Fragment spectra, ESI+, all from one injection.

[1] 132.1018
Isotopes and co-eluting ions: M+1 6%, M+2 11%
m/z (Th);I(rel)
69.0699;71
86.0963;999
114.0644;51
Ion C6H14NO2+, likely [M+H]+ of C6H13NO2; structure open. It comes off at 207 s. Energy setting: 40.
Candidates for C6H13NO2 [M+H]+, with the chance of each: Norleucine, CCCCC(N)C(=O)O (0.30) | Leucine, CC(C)CC(N)C(=O)O (0.11) | other (0.59)
Assigned peaks: 69.0699: C5H9+ | 86.0963: C5H12N+

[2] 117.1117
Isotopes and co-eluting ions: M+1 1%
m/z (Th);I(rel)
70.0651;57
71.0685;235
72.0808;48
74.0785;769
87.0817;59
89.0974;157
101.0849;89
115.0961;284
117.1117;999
Small ions: 72.0808 C4H10N+, 70.0651 C4H8N+. It comes off at 207 s. Energy setting: 40.

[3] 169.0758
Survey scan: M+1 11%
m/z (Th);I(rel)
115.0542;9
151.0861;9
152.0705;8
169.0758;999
Ion C11H9N2+, likely [M+H]+ of C11H8N2; structure open. It comes off at 215 s. Energy setting: 40.

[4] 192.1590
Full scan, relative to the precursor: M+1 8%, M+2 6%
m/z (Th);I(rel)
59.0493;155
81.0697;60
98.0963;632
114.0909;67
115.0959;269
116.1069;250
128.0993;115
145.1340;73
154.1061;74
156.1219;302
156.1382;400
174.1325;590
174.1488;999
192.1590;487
Likely Triisopropanolamine, CC(O)CN(CC(C)O)CC(C)O (C9H21NO3, [M+H]+). Class: Organonitrogen compounds. It comes off at 253 s. Energy setting: 40.
Candidates for C9H21NO3 [M+H]+, with the chance of each: Triisopropanolamine, CC(O)CN(CC(C)O)CC(C)O (0.84) | other (0.16)
Assigned peaks: 59.0493: C3H7O+ | 81.0697: C6H9+ | 98.0963: C6H12N+ | 114.0909: C6H12NO+ | 116.1069: C6H14NO+ | 156.1382: C9H18NO+ | 174.1488: C9H20NO2+ | 192.1590: C9H22NO3+ (precursor)

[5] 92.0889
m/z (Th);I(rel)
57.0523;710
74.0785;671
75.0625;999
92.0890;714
Neutral losses: NH3 to 75.0625, H2O to 74.0785, H2O + NH3 to 57.0523. It comes off at 255 s. Energy setting: 40.

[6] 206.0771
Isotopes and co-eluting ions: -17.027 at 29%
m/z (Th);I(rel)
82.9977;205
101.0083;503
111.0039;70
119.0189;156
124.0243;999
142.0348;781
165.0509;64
Probably not a sample metabolite as such: magnesium adduct ion, MgC8H12N3O2+. It comes off at 265 s. Energy setting: 40.

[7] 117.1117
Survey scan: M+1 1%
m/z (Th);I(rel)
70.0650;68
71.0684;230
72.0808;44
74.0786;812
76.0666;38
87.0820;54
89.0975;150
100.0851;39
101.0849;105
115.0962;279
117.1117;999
Small ions: 72.0808 C4H10N+, 70.0650 C4H8N+. It comes off at 269 s. Energy setting: 40.

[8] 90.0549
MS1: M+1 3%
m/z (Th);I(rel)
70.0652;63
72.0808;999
Ion formula C3H8NO2+; adduct and structure open. Some main peaks are unassigned, so the spectrum may be mixed. It comes off at 272 s. Energy setting: 40.

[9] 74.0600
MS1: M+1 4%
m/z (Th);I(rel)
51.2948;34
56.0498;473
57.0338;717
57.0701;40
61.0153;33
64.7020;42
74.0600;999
Ion C3H8NO+, likely [M+H]+ of C3H7NO; structure open. It comes off at 272 s. Energy setting: 40.
Candidates for C3H7NO [M+H]+, with the chance of each: Propanamide, CCC(N)=O (0.37) | Aminoacetone, CC(=O)CN (0.20) | other (0.43)
Assigned peaks: 56.0498: C3H6N+ | 57.0338: C3H5O+ | 74.0600: C3H8NO+ (precursor)

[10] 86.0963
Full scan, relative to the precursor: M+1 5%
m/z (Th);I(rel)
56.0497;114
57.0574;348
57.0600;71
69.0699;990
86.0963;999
Ion C5H12N+, likely [M+H]+ of C5H11N; structure open. It comes off at 278 s. Energy setting: 40.
Assigned peaks: 56.0497: C3H6N+ | 69.0699: C5H9+ | 86.0963: C5H12N+ (precursor)

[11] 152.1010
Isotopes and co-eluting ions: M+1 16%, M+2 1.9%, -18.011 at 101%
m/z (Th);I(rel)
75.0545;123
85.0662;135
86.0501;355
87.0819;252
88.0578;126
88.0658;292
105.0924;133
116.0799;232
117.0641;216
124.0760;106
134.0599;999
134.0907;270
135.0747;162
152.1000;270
Neutral losses: NH3 to 135.0747, H2O to 134.0907, H2O + NH3 to 117.0641, 2 H2O to 116.0799. It comes off at 287 s. Energy setting: 40.

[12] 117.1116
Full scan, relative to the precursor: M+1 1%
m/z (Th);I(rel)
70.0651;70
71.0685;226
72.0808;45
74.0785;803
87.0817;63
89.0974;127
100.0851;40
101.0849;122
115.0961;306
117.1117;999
Small ions: 72.0808 C4H10N+, 70.0651 C4H8N+. It comes off at 299 s. Energy setting: 40.

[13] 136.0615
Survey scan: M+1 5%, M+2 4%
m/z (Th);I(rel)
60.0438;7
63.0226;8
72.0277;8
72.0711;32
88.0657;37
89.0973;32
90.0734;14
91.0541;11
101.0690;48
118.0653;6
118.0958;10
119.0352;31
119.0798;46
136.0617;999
Tentative composition C5H6N5+. It comes off at 302 s. Energy setting: 40.

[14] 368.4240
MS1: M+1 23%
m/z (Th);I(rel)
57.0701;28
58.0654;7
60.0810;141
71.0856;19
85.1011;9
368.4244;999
[M]+ of C25H54N; a weak lead is docosyl(trimethyl)azanium, CCCCCCCCCCCCCCCCCCCCCC[N+](C)(C)C or something close to it. Class: Organonitrogen compounds. It comes off at 323 s. Energy setting: 40.
Candidates for C25H54N [M]+, with the chance of each: docosyl(trimethyl)azanium, CCCCCCCCCCCCCCCCCCCCCC[N+](C)(C)C (0.46) | other (0.54)
Assigned peaks: 57.0701: C4H9+ | 58.0654: C3H8N+ | 60.0810: C3H10N+ | 71.0856: C5H11+ | 85.1011: C6H13+ | 368.4244: C25H54N+ (precursor)

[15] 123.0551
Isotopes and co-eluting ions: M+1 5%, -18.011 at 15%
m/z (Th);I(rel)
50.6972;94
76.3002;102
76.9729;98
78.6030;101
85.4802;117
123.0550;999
Ion formula C6H7N2O+; adduct and structure open. A better scan would help confirm this. It comes off at 330 s. Energy setting: 40.

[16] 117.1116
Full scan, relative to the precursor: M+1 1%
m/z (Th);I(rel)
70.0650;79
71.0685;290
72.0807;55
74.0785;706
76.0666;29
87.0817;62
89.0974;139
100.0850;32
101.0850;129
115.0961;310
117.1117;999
Small ions: 72.0807 C4H10N+, 70.0650 C4H8N+. It comes off at 335 s. Energy setting: 40.

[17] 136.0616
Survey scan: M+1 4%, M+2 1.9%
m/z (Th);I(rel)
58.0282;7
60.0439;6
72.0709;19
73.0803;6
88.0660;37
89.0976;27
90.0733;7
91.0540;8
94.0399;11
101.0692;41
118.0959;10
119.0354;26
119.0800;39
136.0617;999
Ion formula C5H6N5+; adduct and structure open. It comes off at 338 s. Energy setting: 40.

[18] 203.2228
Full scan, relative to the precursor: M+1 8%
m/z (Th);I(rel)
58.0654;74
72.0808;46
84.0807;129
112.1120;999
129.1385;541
Ion formula C10H27N4+; adduct and structure open. Some main peaks are unassigned, so the spectrum may be mixed. It comes off at 350 s. Energy setting: 40.

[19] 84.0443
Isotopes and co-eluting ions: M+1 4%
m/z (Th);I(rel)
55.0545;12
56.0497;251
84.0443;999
Ion C4H6NO+, likely [M+H]+ of C4H5NO; structure open. It comes off at 370 s. Energy setting: 40.
Assigned peaks: 56.0497: C3H6N+ | 84.0443: C4H6NO+ (precursor)

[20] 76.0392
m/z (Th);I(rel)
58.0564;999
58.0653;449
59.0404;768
Ion formula C2H6NO2+; adduct and structure open. Some main peaks are unassigned, so the spectrum may be mixed. The spectrum may be mixed. It comes off at 371 s. Energy setting: 40.

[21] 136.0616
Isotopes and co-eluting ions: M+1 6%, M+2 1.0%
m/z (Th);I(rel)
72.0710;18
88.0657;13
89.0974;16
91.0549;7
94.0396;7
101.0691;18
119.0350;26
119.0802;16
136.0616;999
Ion formula C5H6N5+; adduct and structure open. It comes off at 410 s. Energy setting: 40.

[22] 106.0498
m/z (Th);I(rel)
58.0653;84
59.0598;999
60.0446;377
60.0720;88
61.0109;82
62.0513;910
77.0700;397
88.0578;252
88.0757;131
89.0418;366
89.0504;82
Ion formula C3H8NO3+; adduct and structure open. The spectrum may be mixed. It comes off at 425 s. Energy setting: 40.

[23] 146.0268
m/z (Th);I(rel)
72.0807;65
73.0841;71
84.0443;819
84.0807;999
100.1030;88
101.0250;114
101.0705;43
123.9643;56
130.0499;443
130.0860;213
Tentative composition C5H8NO2S+. Some main peaks are unassigned, so the spectrum may be mixed. The spectrum may be mixed. It comes off at 450 s. Energy setting: 40.

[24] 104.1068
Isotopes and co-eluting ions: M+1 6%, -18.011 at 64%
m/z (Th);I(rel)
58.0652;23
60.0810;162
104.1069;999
[M]+ of C5H14NO; a weak lead is Choline, C[N+](C)(C)CCO or something close to it. Class: Organonitrogen compounds. It comes off at 453 s. Energy setting: 40.
Candidates for C5H14NO [M]+, with the chance of each: Choline, C[N+](C)(C)CCO (0.47) | other (0.53)
Assigned peaks: 58.0652: C3H8N+ | 60.0810: C3H10N+ | 104.1069: C5H14NO+ (precursor)

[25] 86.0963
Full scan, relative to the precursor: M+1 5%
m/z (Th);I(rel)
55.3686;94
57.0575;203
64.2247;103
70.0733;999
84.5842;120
Ion formula C5H12N+; adduct and structure open. A better scan would help confirm this. Some main peaks are unassigned, so the spectrum may be mixed. It comes off at 456 s. Energy setting: 40.

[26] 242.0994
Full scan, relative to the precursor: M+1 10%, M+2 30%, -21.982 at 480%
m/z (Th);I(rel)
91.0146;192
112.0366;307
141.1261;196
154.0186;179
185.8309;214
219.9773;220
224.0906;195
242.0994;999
Tentatively pantothenic acid, CC(C)(CO)C(O)C(=O)NCCC(=O)O (C9H17NO5, [M+Na]+). It comes off at 458 s. Energy setting: 40.

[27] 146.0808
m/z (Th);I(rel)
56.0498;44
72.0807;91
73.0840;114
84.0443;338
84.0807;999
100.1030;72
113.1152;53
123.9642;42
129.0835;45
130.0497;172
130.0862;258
Ion C6H12NO3+, likely [M+H]+ of C6H11NO3; structure open. The spectrum may be mixed. It comes off at 466 s. Energy setting: 40.
Assigned peaks: 56.0498: C3H6N+ | 72.0807: C4H10N+ | 84.0443: C4H6NO+ | 84.0807: C5H10N+ | 130.0497: C5H8NO3+

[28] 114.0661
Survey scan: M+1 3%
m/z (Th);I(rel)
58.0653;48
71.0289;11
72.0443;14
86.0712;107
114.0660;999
Ion C4H8N3O+, likely [M+H]+ of C4H7N3O; structure open. It comes off at 469 s. Energy setting: 40.
Candidates for C4H7N3O [M+H]+, with the chance of each: Creatinine, CN1CC(=O)NC1=N (0.30) | other (0.70)
Assigned peaks: 58.0653: C3H8N+ | 72.0443: C3H6NO+ | 86.0712: C3H8N3+ | 114.0660: C4H8N3O+ (precursor)

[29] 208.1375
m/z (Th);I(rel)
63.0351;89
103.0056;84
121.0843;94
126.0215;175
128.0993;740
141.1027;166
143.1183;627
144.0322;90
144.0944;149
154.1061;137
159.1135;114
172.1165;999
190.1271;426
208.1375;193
Neutral losses: H2O to 190.1271, 2 H2O to 172.1165, 3 H2O to 154.1061. It comes off at 492 s. Energy setting: 40.

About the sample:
Organism or sample type: Mus musculus
Acquired on: Thermo Q Exactive Orbitrap
Study design: Mouse embryonic stem cell derived eye organoids were analysed by LC-MS/MS without isotopic labeling to document the natural abundance of isotopic carbons in metabolites. Three biologically independent samples were collected with no treatment.
Strain: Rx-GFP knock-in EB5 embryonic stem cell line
Material: embryonic stem cell derived eye organoids
Genotype: wild type
Extract: 80% methanol
Treatment: none (no isotopic labeling)
Study: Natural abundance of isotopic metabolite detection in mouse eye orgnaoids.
